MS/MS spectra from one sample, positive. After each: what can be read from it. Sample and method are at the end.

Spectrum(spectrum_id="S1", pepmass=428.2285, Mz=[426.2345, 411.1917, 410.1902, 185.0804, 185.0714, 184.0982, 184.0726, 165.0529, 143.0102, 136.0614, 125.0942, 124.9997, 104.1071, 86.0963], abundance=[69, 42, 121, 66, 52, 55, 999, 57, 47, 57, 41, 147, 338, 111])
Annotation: Fragments with one fitting formula: 104.1071 C5H14NO+, 86.0963 C5H12N+. Often a marker: 104.1071 (choline); isomers are possible. It comes off at 7.6 min.

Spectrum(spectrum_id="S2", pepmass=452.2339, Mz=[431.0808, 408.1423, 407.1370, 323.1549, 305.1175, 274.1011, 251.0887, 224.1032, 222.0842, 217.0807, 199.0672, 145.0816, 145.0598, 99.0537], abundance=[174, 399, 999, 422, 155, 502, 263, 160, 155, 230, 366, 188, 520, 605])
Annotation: Unassigned. It comes off at 7.6 min.

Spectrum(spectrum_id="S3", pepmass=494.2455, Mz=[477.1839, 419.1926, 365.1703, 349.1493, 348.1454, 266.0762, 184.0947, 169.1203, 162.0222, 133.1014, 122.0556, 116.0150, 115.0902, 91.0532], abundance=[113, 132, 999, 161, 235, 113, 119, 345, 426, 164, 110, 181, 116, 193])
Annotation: No confident match or formula. It comes off at 7.5 min.
